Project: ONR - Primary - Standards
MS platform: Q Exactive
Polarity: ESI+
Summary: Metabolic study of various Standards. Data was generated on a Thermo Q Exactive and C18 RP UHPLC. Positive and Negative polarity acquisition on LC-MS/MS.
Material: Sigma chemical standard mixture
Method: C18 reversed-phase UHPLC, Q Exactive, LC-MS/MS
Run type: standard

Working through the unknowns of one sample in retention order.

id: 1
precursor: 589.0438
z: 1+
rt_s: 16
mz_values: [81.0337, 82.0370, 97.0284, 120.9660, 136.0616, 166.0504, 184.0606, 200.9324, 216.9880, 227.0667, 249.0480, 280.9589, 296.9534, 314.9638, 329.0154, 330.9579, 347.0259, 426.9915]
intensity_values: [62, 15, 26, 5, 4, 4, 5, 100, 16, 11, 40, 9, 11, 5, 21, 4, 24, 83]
label: ["C5H5O+", null, "C5H5O2+", null, null, null, "C8H10NO4+", null, "C5H7NaO6P+", "C9H11N2O5+", null, null, null, null, null, null, null, null]
Tentatively Uridine diphosphate glucose, O=c1nc(O)ccn1C1OC(COP(=O)(O)OP(=O)(O)OC2OC(CO)C(O)C(O)C2O)C(O)C1O or a related isomer (C15H24N2O17P2, [M+Na]+). Likely class: Pyrimidine nucleotides. Estimated probability 0.58.
Possible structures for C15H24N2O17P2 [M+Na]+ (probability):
- Uridine diphosphate glucose, O=c1nc(O)ccn1C1OC(COP(=O)(O)OP(=O)(O)OC2OC(CO)C(O)C(O)C2O)C(O)C1O, p=0.58
- O=c1ccn(C2OC(COP(=O)(O)OP(=O)(O)OC3OC(C(O)CO)C(O)C3O)C(O)C2O)c(=O)[nH]1, p=0.05
- O=CC(O)C(O)C(O)C(CO)OP(=O)(OCC1OC(n2ccc(=O)[nH]c2=O)C(O)C1O)OP(=O)(O)O, p=0.03
- none of these, p=0.34

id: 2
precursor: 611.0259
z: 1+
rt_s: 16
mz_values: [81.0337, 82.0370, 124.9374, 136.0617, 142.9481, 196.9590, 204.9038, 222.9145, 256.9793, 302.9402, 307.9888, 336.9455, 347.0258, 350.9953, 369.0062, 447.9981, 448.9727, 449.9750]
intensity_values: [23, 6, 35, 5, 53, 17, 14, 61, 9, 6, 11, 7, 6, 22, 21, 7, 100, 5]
Reads as inorganic or metal-containing ion. Estimated probability 0.80.

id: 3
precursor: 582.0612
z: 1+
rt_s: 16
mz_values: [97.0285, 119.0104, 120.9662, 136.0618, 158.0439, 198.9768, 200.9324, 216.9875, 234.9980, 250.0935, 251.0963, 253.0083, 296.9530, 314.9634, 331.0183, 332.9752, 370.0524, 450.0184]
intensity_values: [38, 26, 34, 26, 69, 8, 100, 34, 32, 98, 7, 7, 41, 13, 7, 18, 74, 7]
label: ["C5H5O2+", "C5H4NaO2+", null, "C5H6N5+", "C5H5N5Na+", "C5H5NaO5P+", null, "C5H7NaO6P+", null, null, null, null, null, null, null, null, null, null]
Composition C15H23N5NaO14P2+; not identified further. Likely class: Purine nucleotides. Estimated probability 1.00.

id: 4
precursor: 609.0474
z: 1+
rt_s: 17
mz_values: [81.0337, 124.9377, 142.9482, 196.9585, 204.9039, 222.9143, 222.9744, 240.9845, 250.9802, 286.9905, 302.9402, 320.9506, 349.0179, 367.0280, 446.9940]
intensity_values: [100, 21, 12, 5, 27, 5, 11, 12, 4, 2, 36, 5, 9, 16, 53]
Losses from the precursor: C6H10O5 to 446.9940. Formula: undetermined. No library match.

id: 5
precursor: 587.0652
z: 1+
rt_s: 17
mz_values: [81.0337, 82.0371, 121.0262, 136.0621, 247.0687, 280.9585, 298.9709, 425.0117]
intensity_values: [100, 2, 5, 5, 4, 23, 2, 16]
label: ["C5H5O+", null, "C5H6NaO2+", null, null, null, null, null]
Likely dTDP-D-glucose, Cc1cn(C2CC(O)C(COP(=O)(O)OP(=O)(O)OC3OC(CO)C(O)C(O)C3O)O2)c(=O)[nH]c1=O or a close isomer (C16H26N2O16P2, [M+Na]+). Likely class: Pyrimidine nucleotides. Estimated probability 0.79.
Possible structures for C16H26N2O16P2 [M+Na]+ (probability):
- dTDP-D-glucose, Cc1cn(C2CC(O)C(COP(=O)(O)OP(=O)(O)OC3OC(CO)C(O)C(O)C3O)O2)c(=O)[nH]c1=O, p=0.79
- Cc1cn(C2CC(O)C(COP(=O)(OC3OC(CO)C(O)C(O)C3O)OP(=O)(O)O)O2)c(=O)[nH]c1=O, p=0.07
- Cc1cn(C2CC(O)C(COP(=O)(OC(C=O)C(O)C(O)C(O)CO)OP(=O)(O)O)O2)c(=O)[nH]c1=O, p=0.04
- none of these, p=0.10

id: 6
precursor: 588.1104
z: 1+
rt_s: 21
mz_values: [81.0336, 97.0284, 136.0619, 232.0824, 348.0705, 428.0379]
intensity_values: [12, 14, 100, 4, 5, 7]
label: ["C5H5O+", "C5H5O2+", "C5H6N5+", null, null, null]
Tentatively CCOC1OC(COP(=O)(O)OP(=O)(O)OCC2OC(n3cnc4c(N)ncnc43)C(O)C2O)C(O)C1O or a related isomer (C17H27N5O14P2, [M+H]+). Likely class: Purine nucleotides. Estimated probability 0.70.
Possible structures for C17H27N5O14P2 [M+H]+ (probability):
- CCOC1OC(COP(=O)(O)OP(=O)(O)OCC2OC(n3cnc4c(N)ncnc43)C(O)C2O)C(O)C1O, p=0.70
- none of these, p=0.30

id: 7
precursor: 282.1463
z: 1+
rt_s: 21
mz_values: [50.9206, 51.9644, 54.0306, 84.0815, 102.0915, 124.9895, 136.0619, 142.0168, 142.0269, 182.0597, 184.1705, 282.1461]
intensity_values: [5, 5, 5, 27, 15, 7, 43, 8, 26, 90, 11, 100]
Formula: undetermined. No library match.

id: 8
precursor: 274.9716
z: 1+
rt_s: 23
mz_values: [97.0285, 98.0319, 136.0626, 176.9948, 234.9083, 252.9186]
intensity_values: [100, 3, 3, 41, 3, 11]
label: ["C5H5O2+", null, null, "C5H6O5P+ loss of H3PO4", null, null]
Tentative composition C5H9O9P2+. Estimated probability 0.51.

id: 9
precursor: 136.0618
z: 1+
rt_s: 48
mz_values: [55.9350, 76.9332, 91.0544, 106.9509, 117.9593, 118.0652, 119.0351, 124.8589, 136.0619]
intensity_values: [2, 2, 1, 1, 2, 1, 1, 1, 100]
Tentative composition C5H6N5+.

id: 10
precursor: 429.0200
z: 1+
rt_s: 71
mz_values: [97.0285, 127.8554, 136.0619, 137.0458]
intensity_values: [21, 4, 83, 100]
label: ["C5H5O2+", null, null, "C5H5N4O+"]
Tentatively Inosine 5'-diphosphate, O=c1[nH]cnc2c1ncn2C1OC(COP(=O)(O)OP(=O)(O)O)C(O)C1O or a related isomer (C10H14N4O11P2, [M+H]+). Likely class: Purine nucleotides. Estimated probability 0.66.
Possible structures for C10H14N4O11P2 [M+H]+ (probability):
- Inosine 5'-diphosphate, O=c1[nH]cnc2c1ncn2C1OC(COP(=O)(O)OP(=O)(O)O)C(O)C1O, p=0.43
- none of these, p=0.57

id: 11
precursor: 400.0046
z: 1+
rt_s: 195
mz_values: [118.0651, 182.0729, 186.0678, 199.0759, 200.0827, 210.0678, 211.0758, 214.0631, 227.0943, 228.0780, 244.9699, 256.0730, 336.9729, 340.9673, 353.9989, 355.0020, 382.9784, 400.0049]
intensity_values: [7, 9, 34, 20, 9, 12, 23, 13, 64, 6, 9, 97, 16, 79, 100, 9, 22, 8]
Losses from the precursor: NH3 to 382.9784, CH2O2 to 353.9989. Formula: undetermined. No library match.

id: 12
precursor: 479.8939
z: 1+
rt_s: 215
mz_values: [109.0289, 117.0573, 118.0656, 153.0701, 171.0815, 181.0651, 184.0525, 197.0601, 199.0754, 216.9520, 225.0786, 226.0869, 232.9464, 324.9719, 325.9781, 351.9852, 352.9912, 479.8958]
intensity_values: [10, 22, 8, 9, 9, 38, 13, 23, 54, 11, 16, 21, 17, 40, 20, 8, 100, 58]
Formula: undetermined. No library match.

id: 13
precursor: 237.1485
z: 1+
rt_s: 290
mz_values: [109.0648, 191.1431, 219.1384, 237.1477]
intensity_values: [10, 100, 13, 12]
label: ["C7H9O+", "C13H19O+ loss of CH2O2", "C14H19O2+ loss of H2O", "precursor"]
Likely formula C14H20O3 ([M+H]+, ion C14H21O3+). Estimated probability 0.88.

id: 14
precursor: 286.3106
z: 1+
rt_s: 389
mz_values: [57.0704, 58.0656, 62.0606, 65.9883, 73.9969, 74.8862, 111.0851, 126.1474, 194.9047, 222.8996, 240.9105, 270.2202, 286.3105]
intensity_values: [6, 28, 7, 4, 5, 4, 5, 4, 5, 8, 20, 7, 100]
Tentative composition C18H40NO+.

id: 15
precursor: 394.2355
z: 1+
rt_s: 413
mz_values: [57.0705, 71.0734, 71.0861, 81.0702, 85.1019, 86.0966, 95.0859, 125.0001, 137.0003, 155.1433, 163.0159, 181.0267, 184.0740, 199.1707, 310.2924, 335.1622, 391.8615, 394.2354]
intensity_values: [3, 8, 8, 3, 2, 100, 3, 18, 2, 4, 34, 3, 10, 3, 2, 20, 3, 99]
label: [null, null, "C5H11+", null, null, "C5H12N+", null, "C2H6O4P+", null, "C10H19O+", "C5H8O4P+", null, "C5H15NO4P+", null, null, "C15H28O6P+ loss of C3H9N", null, "precursor"]
A weak lead: LPC 10:0, C18H38NO7P, [M+H-H2O]+. Estimated probability 0.53.

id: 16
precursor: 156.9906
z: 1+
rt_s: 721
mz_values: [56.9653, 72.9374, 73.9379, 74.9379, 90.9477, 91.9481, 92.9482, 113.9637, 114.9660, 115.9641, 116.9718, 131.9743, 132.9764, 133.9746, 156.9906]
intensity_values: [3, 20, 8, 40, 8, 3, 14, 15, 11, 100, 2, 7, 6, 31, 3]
Reads as inorganic or metal-containing ion. Estimated probability 0.80.
